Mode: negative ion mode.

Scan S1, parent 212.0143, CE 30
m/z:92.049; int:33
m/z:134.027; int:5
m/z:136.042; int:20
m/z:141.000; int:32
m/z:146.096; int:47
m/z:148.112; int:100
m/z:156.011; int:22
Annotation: No confident match or formula. The spectrum may be mixed. RT 634 s.

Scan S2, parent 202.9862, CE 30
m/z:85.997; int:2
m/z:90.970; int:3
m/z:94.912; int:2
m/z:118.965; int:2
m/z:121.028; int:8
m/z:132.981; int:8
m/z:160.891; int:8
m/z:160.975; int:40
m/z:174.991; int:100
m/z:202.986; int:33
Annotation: Neutral losses: CO to 174.991, C2H2O to 160.975. RT 638 s.

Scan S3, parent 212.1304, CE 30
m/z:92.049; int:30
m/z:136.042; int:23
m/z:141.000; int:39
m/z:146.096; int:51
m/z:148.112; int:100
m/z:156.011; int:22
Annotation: Unassigned. The spectrum may be mixed. RT 648 s.

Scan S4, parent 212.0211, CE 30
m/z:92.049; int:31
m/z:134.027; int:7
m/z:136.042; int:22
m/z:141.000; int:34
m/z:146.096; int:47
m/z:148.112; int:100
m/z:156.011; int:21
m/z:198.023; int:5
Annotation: Not annotated. The spectrum may be mixed. RT 649 s.

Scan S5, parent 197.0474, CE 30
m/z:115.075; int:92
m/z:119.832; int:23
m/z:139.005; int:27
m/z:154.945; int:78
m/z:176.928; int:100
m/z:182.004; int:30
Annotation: Reads as inorganic or metal-containing ion. This scan alone may not settle the call. Confidence 0.78. RT 649 s.

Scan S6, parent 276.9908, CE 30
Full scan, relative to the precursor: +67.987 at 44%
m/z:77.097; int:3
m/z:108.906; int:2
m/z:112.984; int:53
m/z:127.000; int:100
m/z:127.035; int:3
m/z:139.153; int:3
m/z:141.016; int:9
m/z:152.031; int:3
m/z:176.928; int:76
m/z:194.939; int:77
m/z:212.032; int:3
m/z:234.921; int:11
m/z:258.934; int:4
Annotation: Reads as inorganic or metal-containing ion. Confidence 0.80. RT 650 s.

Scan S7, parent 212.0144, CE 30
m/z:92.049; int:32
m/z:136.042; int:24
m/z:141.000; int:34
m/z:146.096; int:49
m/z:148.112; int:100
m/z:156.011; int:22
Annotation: No annotation. The spectrum may be mixed. RT 654 s.

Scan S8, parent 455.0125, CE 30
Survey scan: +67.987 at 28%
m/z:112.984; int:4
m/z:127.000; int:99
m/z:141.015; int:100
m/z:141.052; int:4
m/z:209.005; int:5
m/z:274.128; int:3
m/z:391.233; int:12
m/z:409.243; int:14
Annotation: Probably not a sample metabolite as such: magnesium adduct ion, MgC16H15O12S-. Confidence 0.65. RT 657 s.

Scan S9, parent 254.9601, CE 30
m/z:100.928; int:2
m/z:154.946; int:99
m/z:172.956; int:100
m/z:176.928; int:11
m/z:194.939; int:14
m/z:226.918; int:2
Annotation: Reads as inorganic or metal-containing ion. Confidence 0.80. The spectrum may be mixed. RT 658 s.

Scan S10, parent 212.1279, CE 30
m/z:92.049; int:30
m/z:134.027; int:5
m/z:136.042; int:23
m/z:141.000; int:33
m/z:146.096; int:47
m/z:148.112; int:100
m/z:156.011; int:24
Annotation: Neutral losses: CH2O2 + H2O to 148.112. The spectrum may be mixed. RT 660 s.

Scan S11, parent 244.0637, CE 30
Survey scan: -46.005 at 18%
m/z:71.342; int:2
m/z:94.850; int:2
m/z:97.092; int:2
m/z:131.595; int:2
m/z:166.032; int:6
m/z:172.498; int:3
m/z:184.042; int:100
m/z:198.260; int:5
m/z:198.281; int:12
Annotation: Neutral losses: C2H4O2 to 184.042. Best ion formula, uncertain: C10H14NO4S-. Confidence 0.86. RT 662 s.

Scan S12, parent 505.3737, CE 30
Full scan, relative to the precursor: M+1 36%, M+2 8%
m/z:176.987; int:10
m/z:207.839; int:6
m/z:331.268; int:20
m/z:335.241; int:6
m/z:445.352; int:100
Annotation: Neutral losses: C2H4O2 to 445.352. Best ion formula, uncertain: C27H53O8-. This scan alone may not settle the call. Confidence 0.89. RT 663 s.

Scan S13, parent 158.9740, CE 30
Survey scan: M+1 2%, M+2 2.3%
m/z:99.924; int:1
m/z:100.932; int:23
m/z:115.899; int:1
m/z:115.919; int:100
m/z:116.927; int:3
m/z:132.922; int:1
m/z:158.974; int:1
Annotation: Reads as inorganic or metal-containing ion. Confidence 0.80. RT 667 s.

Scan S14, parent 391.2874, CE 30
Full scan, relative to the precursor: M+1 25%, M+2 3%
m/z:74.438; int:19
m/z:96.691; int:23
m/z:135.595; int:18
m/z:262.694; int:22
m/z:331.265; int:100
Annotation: Neutral losses: C2H4O2 to 331.265. Best ion formula, uncertain: C21H43O4S-. This scan alone may not settle the call. Confidence 0.77. RT 677 s.

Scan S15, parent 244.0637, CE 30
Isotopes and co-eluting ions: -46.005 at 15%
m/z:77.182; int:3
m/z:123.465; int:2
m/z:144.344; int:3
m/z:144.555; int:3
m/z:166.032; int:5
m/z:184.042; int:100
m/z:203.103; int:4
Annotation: Neutral losses: C2H4O2 to 184.042. Best ion formula, uncertain: C10H14NO4S-. This scan alone may not settle the call. Confidence 0.88. RT 680 s.

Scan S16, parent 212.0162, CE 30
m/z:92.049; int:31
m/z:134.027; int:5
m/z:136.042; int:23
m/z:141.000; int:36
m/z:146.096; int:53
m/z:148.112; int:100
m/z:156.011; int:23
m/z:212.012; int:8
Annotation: Not annotated. The spectrum may be mixed. RT 681 s.

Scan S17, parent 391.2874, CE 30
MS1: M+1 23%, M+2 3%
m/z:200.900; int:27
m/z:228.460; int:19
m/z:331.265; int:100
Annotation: Neutral losses: C2H4O2 to 331.265. Best ion formula, uncertain: C21H43O4S-. This scan alone may not settle the call. Confidence 0.77. RT 681 s.

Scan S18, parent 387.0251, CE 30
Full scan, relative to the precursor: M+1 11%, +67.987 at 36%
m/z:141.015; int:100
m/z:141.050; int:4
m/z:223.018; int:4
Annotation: Probably not a sample metabolite as such: salt cluster ion, C10H15O10Na4-. Confidence 0.79. RT 682 s.

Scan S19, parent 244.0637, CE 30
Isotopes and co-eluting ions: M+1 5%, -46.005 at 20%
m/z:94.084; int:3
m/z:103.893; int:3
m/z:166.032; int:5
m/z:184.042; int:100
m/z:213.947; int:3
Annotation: Neutral losses: C2H4O2 to 184.042. Peaks explained: 184.042 C8H10NO2S-, 166.032 C8H8NOS-. Best ion formula, uncertain: C10H14NO4S-. Confidence 0.53. RT 683 s.

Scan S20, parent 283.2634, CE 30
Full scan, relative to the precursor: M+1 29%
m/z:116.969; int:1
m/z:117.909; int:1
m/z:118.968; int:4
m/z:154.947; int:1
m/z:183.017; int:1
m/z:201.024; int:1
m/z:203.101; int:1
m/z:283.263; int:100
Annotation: Best ion formula, uncertain: C18H35O2-. RT 687 s.

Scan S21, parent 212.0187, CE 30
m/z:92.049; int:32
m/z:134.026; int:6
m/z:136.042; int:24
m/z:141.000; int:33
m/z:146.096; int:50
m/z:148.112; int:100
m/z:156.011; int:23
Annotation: No confident match or formula. The spectrum may be mixed. RT 688 s.

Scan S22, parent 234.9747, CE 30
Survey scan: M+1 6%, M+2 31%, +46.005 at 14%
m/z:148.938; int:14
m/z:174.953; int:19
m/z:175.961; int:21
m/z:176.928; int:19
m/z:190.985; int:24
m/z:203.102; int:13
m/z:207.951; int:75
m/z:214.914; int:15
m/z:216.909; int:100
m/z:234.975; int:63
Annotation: Reads as inorganic or metal-containing ion. Confidence 0.80. RT 694 s.

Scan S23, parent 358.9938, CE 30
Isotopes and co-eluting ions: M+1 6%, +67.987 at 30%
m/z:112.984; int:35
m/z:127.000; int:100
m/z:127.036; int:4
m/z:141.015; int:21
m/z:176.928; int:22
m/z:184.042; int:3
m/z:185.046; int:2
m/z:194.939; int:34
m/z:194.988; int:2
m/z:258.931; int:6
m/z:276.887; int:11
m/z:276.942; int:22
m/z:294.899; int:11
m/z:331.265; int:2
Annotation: Probably not a sample metabolite as such: salt cluster ion, C8H9O8F3Na3-. Confidence 0.96. RT 696 s.

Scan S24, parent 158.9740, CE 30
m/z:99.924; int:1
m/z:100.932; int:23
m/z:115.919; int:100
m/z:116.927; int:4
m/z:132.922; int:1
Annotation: Reads as inorganic or metal-containing ion. Confidence 0.80. RT 697 s.

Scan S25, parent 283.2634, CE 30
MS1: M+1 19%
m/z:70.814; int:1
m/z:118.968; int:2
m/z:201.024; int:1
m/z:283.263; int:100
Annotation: Best ion formula, uncertain: C18H35O2-. RT 705 s.

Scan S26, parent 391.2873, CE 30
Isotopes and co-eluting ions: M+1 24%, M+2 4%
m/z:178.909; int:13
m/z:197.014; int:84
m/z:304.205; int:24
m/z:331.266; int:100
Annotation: Neutral losses: C2H4O2 to 331.266. Best ion formula, uncertain: C21H43O4S-. This scan alone may not settle the call. Confidence 0.70. RT 705 s.

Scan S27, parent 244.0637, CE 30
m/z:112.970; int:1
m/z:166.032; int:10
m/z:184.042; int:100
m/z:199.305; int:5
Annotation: Neutral losses: C2H4O2 to 184.042. The ion is C10H14NO4S-. Confidence 0.91. RT 706 s.

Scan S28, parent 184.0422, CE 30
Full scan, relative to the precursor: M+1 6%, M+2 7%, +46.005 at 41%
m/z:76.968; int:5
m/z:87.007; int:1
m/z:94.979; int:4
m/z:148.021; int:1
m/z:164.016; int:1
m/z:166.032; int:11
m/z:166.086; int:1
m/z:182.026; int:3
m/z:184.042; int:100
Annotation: Neutral losses: H2O to 166.032. Best ion formula, uncertain: C8H10NO2S-. Another ion of the same compound would help confirm this. RT 707 s.

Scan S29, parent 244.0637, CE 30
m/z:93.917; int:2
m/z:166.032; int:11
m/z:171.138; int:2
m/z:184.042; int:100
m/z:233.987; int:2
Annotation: Neutral losses: C2H4O2 to 184.042. Best ion formula, uncertain: C10H14NO4S-. Confidence 0.84. RT 709 s.

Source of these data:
Sample origin: Homo sapiens
Instrument: Thermo Q Exactive Plus Orbitrap
Study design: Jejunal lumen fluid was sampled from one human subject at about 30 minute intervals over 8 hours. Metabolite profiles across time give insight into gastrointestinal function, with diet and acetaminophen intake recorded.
Time: time point 7
Method: CSH, negative mode
Material: jejunum lumen supernatant
This injection: factor: Time point 7
Dataset: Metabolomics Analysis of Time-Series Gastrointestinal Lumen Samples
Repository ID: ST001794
